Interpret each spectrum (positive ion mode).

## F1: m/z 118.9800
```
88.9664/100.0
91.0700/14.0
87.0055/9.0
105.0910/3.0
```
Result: Reads as inorganic or metal-containing ion. This scan alone may not settle the call. Estimated probability 0.78. Eluted at 8.4 min.

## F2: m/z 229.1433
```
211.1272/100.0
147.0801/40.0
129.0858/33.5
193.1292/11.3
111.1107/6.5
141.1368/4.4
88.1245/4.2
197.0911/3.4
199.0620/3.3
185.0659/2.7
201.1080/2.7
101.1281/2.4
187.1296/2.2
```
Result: Tentative composition C12H21O4+. This scan alone may not settle the call. Much of the strong signal is not assigned to this ion. Eluted at 8.4 min.

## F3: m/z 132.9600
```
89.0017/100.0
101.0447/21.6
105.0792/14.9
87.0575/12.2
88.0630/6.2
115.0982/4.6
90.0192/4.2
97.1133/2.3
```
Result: Reads as inorganic or metal-containing ion. This scan alone may not settle the call. Estimated probability 0.78. Eluted at 8.4 min.

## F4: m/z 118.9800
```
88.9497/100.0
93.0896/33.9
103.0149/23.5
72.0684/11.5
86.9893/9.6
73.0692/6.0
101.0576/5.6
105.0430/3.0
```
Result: Reads as inorganic or metal-containing ion. This scan alone may not settle the call. Estimated probability 0.78. Eluted at 8.4 min.

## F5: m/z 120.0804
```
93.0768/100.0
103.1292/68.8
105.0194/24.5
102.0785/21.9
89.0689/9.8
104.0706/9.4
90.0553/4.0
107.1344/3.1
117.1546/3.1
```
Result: Tentative composition C8H10N+. This scan alone may not settle the call. Much of the strong signal is not assigned to this ion. Eluted at 8.4 min.

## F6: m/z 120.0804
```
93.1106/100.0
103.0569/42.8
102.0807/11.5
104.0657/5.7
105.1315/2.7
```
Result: Tentative composition C8H10N+. This scan alone may not settle the call. Much of the strong signal is not assigned to this ion. Eluted at 8.3 min.

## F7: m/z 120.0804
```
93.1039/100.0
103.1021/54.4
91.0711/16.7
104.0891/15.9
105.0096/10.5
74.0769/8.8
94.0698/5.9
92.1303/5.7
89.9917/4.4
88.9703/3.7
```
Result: Tentative composition C8H10N+. This scan alone may not settle the call. Much of the strong signal is not assigned to this ion. Eluted at 8.3 min.

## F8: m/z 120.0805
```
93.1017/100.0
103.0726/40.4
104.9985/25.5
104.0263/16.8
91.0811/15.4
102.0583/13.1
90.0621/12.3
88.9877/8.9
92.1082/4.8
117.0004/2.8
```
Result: Tentative composition C8H10N+. This scan alone may not settle the call. Much of the strong signal is not assigned to this ion. Eluted at 8.4 min.

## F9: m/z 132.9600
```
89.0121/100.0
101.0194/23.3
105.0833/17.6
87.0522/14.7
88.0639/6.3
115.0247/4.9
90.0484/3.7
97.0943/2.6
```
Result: Reads as inorganic or metal-containing ion. This scan alone may not settle the call. Estimated probability 0.78. Eluted at 8.4 min.

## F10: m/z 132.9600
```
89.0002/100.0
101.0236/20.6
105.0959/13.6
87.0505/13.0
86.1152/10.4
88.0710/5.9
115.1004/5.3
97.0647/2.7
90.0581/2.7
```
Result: Reads as inorganic or metal-containing ion. This scan alone may not settle the call. Estimated probability 0.78. Eluted at 8.4 min.

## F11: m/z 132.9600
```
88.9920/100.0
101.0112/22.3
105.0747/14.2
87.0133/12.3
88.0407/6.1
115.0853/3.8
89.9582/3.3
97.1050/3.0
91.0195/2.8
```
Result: Reads as inorganic or metal-containing ion. This scan alone may not settle the call. Estimated probability 0.78. Eluted at 8.3 min.

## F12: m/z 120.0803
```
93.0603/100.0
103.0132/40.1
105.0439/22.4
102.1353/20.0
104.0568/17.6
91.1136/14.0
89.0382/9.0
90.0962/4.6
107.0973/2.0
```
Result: Tentative composition C8H10N+. This scan alone may not settle the call. Much of the strong signal is not assigned to this ion. Eluted at 8.4 min.

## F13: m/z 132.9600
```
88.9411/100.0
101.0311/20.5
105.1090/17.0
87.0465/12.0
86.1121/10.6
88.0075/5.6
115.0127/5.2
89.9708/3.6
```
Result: Reads as inorganic or metal-containing ion. This scan alone may not settle the call. Estimated probability 0.78. Eluted at 8.3 min.

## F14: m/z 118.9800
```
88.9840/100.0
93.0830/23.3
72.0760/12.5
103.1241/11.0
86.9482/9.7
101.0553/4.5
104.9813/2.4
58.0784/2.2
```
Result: Reads as inorganic or metal-containing ion. This scan alone may not settle the call. Estimated probability 0.78. Eluted at 8.4 min.

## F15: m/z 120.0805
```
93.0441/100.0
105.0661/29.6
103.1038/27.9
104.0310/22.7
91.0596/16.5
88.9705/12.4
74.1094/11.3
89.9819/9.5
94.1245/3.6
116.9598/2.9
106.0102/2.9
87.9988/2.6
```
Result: Tentative composition C8H10N+. This scan alone may not settle the call. Much of the strong signal is not assigned to this ion. Eluted at 8.4 min.

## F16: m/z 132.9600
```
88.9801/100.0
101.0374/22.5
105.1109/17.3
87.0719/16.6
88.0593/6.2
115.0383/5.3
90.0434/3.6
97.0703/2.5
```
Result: Reads as inorganic or metal-containing ion. This scan alone may not settle the call. Estimated probability 0.78. Eluted at 8.4 min.

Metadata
Species: Homo sapiens
Instrument: LTQ Orbitrap Velos (Thermo Scientific)
Run details: material: maternal plasma
Project: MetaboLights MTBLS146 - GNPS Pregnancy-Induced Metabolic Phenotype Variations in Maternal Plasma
